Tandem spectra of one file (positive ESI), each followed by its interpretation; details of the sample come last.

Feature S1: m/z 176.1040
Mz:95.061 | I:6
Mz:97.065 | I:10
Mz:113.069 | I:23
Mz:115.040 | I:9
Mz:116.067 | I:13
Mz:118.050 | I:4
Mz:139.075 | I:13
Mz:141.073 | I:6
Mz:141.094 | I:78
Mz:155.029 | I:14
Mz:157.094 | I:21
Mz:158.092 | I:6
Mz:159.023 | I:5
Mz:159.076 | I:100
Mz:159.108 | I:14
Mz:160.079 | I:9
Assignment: Ion formula probably C6H14N3O3+. This scan alone may not settle the call. Eluted at 47 s.

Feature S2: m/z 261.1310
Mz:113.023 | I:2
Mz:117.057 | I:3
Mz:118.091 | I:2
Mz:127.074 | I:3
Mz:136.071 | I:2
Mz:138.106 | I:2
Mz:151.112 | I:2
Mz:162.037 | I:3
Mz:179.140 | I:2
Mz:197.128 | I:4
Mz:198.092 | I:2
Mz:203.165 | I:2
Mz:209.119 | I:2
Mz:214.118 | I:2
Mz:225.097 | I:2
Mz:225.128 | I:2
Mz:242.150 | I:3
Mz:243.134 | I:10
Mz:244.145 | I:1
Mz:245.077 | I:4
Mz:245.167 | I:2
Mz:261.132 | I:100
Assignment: Ion formula probably C10H22NaO6+. Another ion of the same compound would help confirm this. Eluted at 47 s.

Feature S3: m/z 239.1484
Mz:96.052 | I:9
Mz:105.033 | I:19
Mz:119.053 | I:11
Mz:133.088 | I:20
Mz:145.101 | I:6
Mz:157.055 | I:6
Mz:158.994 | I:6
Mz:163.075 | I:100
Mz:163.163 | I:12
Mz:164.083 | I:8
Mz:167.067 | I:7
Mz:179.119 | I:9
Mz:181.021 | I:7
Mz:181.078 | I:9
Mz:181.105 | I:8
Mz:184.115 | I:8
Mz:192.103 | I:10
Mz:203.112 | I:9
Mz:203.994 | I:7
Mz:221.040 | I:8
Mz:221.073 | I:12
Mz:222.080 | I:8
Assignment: Ion formula probably C10H23O6+. This scan alone may not settle the call. Some main peaks are unassigned, so the spectrum may be mixed. Eluted at 51 s.

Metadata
Organism listed for the study: Homo sapiens
Mass spectrometer: maXis
Preparation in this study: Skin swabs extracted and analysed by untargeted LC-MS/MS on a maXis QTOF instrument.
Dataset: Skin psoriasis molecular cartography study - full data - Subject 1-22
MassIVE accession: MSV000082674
